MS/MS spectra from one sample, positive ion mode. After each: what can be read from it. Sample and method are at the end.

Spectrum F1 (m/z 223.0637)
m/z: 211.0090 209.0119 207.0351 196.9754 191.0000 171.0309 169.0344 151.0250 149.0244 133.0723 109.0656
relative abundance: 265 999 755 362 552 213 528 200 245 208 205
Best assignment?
Likely metal adduct ion. tR 4.9 min.

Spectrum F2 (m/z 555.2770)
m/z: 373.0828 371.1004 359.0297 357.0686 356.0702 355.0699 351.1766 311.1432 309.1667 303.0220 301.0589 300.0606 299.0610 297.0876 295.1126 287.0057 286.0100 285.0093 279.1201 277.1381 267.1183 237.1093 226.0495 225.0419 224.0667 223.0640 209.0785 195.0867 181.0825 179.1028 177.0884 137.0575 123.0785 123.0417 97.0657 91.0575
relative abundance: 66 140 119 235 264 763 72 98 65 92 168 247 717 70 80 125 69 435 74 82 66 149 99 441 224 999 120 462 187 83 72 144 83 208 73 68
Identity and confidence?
Likely siloxane background ion. tR 8.4 min.

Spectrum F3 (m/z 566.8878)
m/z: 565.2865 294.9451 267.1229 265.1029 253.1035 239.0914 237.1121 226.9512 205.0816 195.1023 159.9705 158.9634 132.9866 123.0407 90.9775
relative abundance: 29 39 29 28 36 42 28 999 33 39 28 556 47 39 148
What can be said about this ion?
Likely inorganic or metal-containing ion. tR 12.2 min.

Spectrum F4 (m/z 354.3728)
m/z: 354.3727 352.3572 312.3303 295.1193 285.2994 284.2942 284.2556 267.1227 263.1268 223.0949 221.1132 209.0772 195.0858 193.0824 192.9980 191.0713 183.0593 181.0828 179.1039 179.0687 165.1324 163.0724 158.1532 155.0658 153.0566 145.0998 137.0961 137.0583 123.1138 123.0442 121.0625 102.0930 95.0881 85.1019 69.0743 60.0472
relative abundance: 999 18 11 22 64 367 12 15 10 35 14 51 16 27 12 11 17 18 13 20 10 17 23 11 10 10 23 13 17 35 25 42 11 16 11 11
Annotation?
[M+H]+ of C23H47NO; probably amylamine-C18:0, CCCCCCCCCCCCCCCCCC(=O)NCCCCC or a near isomer. tR 9.5 min.
Assigned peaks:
85.1019: C6H13+
158.1532: C9H20NO+
284.2942: C18H38NO+ (C5H10 lost)
354.3727: C23H48NO+ precursor

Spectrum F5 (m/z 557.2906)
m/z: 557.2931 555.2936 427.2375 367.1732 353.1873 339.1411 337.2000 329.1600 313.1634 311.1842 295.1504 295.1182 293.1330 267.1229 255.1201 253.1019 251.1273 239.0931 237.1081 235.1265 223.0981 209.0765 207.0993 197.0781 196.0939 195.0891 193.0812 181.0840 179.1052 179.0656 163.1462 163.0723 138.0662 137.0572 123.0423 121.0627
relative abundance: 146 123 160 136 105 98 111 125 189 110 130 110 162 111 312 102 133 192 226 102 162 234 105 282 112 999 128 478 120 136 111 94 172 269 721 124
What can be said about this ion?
By mass alone: 138.0662 C6H8N3O+. No formula scored well. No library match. tR 8.9 min.

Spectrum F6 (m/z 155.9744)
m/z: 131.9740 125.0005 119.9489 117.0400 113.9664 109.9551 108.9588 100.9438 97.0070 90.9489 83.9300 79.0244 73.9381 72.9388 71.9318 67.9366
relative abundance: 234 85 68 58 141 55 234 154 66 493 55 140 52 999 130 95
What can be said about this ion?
Likely inorganic or metal-containing ion. tR 12.4 min.

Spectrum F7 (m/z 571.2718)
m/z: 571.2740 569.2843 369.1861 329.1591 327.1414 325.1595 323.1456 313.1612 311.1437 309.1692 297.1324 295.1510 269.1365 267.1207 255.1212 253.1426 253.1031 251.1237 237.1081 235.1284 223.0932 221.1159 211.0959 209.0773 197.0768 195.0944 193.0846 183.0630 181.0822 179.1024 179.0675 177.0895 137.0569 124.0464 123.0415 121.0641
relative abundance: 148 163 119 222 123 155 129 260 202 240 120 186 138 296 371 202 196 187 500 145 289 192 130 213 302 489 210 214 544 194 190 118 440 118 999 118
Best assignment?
No formula scored well. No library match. tR 10.8 min.

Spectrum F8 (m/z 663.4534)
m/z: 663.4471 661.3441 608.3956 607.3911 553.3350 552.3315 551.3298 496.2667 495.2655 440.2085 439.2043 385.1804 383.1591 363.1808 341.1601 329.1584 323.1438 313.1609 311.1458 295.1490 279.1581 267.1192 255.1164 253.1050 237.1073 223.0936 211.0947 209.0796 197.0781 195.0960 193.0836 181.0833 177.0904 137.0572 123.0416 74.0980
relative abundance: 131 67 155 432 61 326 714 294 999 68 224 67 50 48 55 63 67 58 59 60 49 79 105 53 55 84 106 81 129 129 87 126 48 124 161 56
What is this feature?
[M+H]+ of C42H63O4P; a weak lead is Tris(2,4-di-tert-butylphenyl)phosphate, CC(C)(C)c1ccc(OP(=O)(Oc2ccc(C(C)(C)C)cc2C(C)(C)C)Oc2ccc(C(C)(C)C)cc2C(C)(C)C)c(C(C)(C)C)c1 or something close to it. Likely class: Organic phosphoric acids and derivatives. tR 11.2 min.
Possible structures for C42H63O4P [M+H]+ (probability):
Tris(2,4-di-tert-butylphenyl)phosphate, CC(C)(C)c1ccc(OP(=O)(Oc2ccc(C(C)(C)C)cc2C(C)(C)C)Oc2ccc(C(C)(C)C)cc2C(C)(C)C)c(C(C)(C)C)c1 44%
tris(2,6-ditert-butylphenyl) phosphate, CC(C)(C)c1cccc(C(C)(C)C)c1OP(=O)(Oc1c(C(C)(C)C)cccc1C(C)(C)C)Oc1c(C(C)(C)C)cccc1C(C)(C)C 3%
none of these 53%
Assigned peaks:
323.1438: C24H19O+
439.2043: C26H32O4P+
495.2655: C30H40O4P+
551.3298: C34H48O4P+
607.3911: C38H56O4P+ (C4H8 lost)
663.4471: C42H64O4P+ precursor

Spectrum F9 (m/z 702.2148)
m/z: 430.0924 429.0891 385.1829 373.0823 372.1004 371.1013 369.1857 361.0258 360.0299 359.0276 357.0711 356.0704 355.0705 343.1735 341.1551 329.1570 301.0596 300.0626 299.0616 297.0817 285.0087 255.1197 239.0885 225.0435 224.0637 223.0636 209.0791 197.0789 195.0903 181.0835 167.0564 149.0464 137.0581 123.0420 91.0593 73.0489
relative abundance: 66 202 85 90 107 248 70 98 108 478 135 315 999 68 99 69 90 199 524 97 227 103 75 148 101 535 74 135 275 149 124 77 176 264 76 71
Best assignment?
Likely siloxane background ion. tR 9.5 min.

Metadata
MS platform: maXis
Sample metadata: run type: blank
Title: Rat Pelvic Floor Muscles Test Dataset Upload 2
Accession: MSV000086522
